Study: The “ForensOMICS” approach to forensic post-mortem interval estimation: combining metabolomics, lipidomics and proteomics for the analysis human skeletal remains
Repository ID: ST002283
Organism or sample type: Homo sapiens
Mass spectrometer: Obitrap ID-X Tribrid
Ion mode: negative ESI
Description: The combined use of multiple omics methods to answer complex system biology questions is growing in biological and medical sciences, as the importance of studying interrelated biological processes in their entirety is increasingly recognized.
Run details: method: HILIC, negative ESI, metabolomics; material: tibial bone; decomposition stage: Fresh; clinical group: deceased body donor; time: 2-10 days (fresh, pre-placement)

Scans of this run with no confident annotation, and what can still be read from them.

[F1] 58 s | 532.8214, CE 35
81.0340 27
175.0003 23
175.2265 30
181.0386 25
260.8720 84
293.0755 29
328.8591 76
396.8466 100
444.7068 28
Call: Likely inorganic or metal-containing ion. This scan alone may not settle the call.

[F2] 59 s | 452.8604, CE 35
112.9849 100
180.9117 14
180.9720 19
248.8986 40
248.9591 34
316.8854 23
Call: Likely inorganic or metal-containing ion. The spectrum may be mixed.

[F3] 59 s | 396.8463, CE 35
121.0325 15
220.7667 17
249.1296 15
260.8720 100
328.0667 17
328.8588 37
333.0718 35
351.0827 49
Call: Likely inorganic or metal-containing ion. The spectrum may be mixed.

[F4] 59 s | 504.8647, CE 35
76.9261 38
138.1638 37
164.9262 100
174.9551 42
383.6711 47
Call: Likely inorganic or metal-containing ion.

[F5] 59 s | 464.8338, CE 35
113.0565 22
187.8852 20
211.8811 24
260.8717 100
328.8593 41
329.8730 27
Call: Likely inorganic or metal-containing ion.

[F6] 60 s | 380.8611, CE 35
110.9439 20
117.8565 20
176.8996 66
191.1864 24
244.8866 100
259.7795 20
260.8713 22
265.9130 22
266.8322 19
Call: Likely inorganic or metal-containing ion. This scan alone may not settle the call. The spectrum may be mixed.

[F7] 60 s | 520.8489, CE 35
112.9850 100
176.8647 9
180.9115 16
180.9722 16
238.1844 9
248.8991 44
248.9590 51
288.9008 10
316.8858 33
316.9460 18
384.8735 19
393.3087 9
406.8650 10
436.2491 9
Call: Likely inorganic or metal-containing ion. The spectrum may be mixed.

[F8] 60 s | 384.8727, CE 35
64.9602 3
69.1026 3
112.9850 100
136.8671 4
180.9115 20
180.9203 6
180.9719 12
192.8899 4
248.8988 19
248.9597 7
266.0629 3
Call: Likely inorganic or metal-containing ion. The spectrum may be mixed.
